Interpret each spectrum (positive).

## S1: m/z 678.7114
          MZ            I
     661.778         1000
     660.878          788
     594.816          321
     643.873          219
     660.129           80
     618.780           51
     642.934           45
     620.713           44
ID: Likely inorganic or metal-containing ion. A better scan would help confirm this. Estimated probability 0.77. Elutes at 4077 s.

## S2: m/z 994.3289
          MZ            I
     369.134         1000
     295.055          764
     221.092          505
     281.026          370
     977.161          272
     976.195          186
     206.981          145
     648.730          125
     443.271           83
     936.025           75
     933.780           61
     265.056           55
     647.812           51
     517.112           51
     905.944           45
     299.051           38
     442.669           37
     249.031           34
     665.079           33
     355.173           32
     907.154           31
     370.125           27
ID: Likely siloxane background ion. A better scan would help confirm this. Estimated probability 0.93. Elutes at 4073 s.

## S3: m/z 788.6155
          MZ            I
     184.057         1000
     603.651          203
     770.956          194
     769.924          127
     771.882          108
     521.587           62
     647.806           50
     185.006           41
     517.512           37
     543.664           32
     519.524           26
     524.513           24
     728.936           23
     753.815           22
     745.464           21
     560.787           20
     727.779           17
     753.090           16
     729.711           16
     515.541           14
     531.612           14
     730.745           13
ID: Best ion formula, uncertain: C44H87NO8P+. Elutes at 4003 s.

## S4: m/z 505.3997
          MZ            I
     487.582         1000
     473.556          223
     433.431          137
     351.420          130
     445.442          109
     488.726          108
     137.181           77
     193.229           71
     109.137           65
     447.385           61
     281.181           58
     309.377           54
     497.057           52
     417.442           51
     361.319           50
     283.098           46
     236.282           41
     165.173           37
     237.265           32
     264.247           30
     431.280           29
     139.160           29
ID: Best ion formula, uncertain: C30H53N2O4+. A better scan would help confirm this. Elutes at 3936 s.

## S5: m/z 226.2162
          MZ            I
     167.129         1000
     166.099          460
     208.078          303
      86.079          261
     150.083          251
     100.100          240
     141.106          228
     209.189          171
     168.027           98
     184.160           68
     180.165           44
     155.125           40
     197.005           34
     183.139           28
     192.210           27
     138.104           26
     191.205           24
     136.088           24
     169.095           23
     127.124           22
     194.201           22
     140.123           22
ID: Best ion formula, uncertain: C14H28NO+. Some main peaks are unassigned, so the spectrum may be mixed. Elutes at 3974 s.

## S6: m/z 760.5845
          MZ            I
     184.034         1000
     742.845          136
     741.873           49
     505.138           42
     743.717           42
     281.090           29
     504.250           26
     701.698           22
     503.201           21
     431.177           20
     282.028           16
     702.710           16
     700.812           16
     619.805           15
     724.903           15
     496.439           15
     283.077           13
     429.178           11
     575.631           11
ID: Composition C42H83NO8P+; not identified further. A better scan would help confirm this. Elutes at 3980 s.

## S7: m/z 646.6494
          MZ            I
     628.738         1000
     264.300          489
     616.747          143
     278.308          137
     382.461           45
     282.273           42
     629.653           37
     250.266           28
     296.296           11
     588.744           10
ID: Composition C43H84NO2+; not identified further. A better scan would help confirm this. Some main peaks are unassigned, so the spectrum may be mixed. Elutes at 3973 s.

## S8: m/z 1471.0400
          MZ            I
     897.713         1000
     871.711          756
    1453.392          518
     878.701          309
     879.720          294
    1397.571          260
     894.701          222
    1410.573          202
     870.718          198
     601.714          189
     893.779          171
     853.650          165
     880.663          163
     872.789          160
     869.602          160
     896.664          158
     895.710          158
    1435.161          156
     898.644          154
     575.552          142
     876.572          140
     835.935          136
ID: Best ion formula, uncertain: C81H150NO17P2+. A better scan would help confirm this. Some main peaks are unassigned, so the spectrum may be mixed. Elutes at 3948 s.

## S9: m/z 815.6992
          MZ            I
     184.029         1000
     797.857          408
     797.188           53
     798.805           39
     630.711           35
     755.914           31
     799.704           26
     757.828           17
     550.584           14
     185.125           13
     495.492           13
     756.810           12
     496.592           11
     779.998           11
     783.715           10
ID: Tentatively the lipid SM 42:1;O2 (C47H95N2O6P, [M+H]+). Estimated probability 0.51. Elutes at 4060 s.
Annotated peaks: 184.029 = C8H9O3P+•

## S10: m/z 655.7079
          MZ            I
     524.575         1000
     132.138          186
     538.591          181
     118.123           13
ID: Likely inorganic or metal-containing ion. Estimated probability 0.80. Elutes at 4045 s.

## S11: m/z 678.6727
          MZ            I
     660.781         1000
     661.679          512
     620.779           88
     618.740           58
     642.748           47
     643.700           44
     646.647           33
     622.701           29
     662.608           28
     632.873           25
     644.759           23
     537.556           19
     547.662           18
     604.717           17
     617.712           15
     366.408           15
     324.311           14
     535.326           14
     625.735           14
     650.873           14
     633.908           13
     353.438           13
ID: Likely inorganic or metal-containing ion. Estimated probability 0.80. Elutes at 4016 s.

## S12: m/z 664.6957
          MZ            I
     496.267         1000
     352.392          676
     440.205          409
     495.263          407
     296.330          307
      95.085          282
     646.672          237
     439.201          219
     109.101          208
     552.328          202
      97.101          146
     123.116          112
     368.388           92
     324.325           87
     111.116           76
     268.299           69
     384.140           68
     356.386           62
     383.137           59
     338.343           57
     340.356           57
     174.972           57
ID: Best ion formula, uncertain: C44H90NO2+. A better scan would help confirm this. Elutes at 4073 s.

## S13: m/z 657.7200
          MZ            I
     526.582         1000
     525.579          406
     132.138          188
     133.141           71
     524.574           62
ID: Likely inorganic or metal-containing ion. Estimated probability 0.80. Elutes at 3983 s.

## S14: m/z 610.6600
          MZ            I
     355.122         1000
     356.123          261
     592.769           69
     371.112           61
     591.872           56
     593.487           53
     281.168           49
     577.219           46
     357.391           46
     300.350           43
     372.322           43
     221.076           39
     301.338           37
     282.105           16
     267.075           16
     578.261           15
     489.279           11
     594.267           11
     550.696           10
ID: Likely siloxane background ion. A better scan would help confirm this. Estimated probability 0.93. Elutes at 4092 s.

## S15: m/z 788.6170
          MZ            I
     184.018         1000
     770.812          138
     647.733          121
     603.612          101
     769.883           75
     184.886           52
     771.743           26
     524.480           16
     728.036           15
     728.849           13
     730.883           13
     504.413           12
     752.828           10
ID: Best ion formula, uncertain: C44H87NO8P+. A better scan would help confirm this. Some main peaks are unassigned, so the spectrum may be mixed. Elutes at 3946 s.

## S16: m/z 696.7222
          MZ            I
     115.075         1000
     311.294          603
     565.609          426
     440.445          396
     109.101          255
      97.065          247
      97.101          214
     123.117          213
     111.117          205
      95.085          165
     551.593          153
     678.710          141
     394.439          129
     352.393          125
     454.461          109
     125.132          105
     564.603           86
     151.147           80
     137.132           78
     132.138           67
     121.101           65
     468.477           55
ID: Precursor loses H2O to 678.710. Fragments with one fitting formula: 151.147 C11H19+, 137.132 C10H17+, 132.138 C7H18NO+, 125.132 C9H17+, 123.117 C9H15+, 121.101 C9H13+, 111.117 C8H15+, 109.101 C8H13+, 97.101 C7H13+, 95.085 C7H11+. Elutes at 4062 s.

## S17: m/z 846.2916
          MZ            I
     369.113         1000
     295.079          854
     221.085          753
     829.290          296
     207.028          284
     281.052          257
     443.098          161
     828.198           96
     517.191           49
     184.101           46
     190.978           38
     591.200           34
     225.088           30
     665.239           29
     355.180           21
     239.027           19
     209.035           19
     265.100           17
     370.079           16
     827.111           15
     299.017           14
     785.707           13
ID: Likely siloxane background ion. A better scan would help confirm this. Estimated probability 0.93. Elutes at 3961 s.

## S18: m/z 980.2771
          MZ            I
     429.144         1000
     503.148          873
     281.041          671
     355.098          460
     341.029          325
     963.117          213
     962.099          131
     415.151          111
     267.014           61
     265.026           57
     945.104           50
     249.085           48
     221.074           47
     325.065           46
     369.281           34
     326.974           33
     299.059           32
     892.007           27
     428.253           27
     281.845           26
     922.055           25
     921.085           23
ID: Likely siloxane background ion. A better scan would help confirm this. Estimated probability 0.93. Elutes at 4025 s.

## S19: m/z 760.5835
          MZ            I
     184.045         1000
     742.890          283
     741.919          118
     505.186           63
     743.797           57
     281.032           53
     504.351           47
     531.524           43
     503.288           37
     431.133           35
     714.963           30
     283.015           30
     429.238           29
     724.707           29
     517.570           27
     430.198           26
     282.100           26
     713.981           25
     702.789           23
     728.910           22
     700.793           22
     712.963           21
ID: Composition C42H83NO8P+; not identified further. Elutes at 4109 s.

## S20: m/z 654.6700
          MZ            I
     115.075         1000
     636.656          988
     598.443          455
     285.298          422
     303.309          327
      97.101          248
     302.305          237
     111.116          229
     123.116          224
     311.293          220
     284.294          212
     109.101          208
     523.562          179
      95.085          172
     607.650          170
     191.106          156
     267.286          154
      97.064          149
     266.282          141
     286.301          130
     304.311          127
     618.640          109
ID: Best ion formula, uncertain: C42H88NO3+. Estimated probability 0.59. Elutes at 3980 s.
Annotated peaks: 95.085 = C7H11+; 97.064 = C6H9O+; 97.101 = C7H13+; 109.101 = C8H13+; 111.116 = C8H15+; 115.075 = C6H11O2+; 123.116 = C9H15+; 266.282 = C18H36N+; 284.294 = C18H38NO+; 302.305 = C18H40NO2+; 311.293 = C20H39O2+

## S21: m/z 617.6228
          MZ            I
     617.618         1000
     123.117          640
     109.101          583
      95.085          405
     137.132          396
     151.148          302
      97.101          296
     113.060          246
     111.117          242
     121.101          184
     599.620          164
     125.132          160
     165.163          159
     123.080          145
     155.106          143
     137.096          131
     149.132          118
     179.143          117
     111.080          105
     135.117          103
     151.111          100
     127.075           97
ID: Tentative formulas, best first: C42H81O2+, score 0.75. Assuming C42H81O2+: assigned ions: 179.143 C12H19O+, 165.163 C12H21+, 155.106 C9H15O2+, 151.148 C11H19+, 151.111 C10H15O+, 149.132 C11H17+, 137.132 C10H17+, 137.096 C9H13O+, 135.117 C10H15+, 127.075 C7H11O2+, 125.132 C9H17+, 123.117 C9H15+, 123.080 C8H11O+, 121.101 C9H13+, 113.060 C6H9O2+, 111.117 C8H15+, 111.080 C7H11O+, 109.101 C8H13+, 97.101 C7H13+, 95.085 C7H11+. Elutes at 3986 s.

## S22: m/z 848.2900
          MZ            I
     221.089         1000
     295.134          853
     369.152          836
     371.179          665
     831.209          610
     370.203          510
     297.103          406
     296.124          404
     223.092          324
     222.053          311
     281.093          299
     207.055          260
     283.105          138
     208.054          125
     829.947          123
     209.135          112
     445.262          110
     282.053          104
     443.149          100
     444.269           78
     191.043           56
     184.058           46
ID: Likely siloxane background ion. A better scan would help confirm this. Estimated probability 0.93. Elutes at 3961 s.

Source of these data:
Organism: Homo sapiens
Mass spectrometer: LTQ Orbitrap Velos
Run details: treatment: icMERS-CoV infection; material: primary lung fibroblasts; method: lipidomics LC-MS/MS, HSST3 column, positive mode; time: 0 h
Study: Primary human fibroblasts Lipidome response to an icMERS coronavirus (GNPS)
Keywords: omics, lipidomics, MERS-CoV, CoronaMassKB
